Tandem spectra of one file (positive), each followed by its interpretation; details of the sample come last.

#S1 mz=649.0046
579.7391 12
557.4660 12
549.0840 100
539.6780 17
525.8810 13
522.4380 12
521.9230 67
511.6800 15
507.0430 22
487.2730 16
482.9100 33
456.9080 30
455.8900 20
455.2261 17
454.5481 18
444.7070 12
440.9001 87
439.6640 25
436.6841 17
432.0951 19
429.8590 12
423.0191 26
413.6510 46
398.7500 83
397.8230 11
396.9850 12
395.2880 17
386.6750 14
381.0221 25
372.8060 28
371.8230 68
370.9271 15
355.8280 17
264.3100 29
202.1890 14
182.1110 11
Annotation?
Reads as inorganic or metal-containing ion. Retention 3086 s.

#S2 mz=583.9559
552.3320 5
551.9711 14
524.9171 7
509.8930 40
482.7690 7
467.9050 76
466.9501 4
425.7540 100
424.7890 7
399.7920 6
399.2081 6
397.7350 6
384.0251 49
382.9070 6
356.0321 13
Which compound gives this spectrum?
Reads as inorganic or metal-containing ion. Retention 3087 s.

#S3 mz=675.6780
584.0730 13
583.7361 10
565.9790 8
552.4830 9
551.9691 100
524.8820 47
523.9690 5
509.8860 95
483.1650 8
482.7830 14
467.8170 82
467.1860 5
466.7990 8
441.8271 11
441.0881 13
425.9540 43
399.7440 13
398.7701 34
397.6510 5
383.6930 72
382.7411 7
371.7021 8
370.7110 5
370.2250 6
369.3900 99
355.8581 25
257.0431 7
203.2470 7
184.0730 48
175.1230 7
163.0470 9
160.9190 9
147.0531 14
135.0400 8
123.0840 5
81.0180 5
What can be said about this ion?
Reads as inorganic or metal-containing ion. Retention 3086 s.

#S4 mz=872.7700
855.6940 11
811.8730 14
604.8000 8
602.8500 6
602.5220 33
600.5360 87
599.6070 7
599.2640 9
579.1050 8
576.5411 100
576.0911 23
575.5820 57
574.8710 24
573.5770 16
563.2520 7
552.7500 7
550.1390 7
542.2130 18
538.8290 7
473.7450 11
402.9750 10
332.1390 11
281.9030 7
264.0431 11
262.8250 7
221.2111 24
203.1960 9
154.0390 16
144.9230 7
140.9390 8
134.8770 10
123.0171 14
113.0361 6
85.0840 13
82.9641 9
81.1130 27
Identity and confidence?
Best ion formula, uncertain: C55H102NO6+. Some main peaks are unassigned, so the spectrum may be mixed. Retention 3084 s.

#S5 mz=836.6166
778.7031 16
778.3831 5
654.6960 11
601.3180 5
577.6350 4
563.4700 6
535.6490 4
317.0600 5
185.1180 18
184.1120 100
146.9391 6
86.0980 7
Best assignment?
Best ion formula, uncertain: C48H87NO8P+. Retention 3087 s.
Assigned peaks: 184.1120 C13H14N+

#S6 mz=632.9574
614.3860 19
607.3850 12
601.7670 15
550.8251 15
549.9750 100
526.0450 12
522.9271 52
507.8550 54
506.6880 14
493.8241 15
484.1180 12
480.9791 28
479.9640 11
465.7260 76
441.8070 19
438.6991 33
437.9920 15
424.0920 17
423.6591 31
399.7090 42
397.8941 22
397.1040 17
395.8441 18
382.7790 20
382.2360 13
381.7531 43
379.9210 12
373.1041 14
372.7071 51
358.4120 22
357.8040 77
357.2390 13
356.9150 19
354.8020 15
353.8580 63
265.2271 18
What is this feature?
Reads as inorganic or metal-containing ion. Retention 3085 s.

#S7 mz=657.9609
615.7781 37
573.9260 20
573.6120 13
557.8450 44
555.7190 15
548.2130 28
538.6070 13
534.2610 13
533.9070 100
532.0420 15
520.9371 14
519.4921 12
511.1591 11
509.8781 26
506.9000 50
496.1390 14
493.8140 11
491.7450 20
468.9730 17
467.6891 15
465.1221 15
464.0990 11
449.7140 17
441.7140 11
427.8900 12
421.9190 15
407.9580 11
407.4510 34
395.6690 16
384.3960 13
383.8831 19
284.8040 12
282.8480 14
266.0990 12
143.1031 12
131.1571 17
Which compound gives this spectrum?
Reads as inorganic or metal-containing ion. Retention 3087 s.

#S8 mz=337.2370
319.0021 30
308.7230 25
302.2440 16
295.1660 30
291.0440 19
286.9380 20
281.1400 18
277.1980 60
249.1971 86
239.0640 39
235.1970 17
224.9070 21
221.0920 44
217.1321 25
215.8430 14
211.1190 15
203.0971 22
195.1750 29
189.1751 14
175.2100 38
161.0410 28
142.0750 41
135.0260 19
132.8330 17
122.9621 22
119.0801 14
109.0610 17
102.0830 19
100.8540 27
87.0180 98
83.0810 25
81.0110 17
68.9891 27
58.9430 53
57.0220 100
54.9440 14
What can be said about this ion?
Best ion formula, uncertain: C20H33O4+. Some main peaks are unassigned, so the spectrum may be mixed. Retention 3084 s.

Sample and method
Organism or sample type: Homo sapiens
Instrument: Orbitrap Eclipse
Study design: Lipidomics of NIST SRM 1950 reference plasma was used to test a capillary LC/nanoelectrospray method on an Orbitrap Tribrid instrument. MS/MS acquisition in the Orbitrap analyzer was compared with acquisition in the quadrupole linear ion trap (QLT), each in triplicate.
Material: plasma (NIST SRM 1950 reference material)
Method: MS/MS in quadrupole linear ion trap
Dataset: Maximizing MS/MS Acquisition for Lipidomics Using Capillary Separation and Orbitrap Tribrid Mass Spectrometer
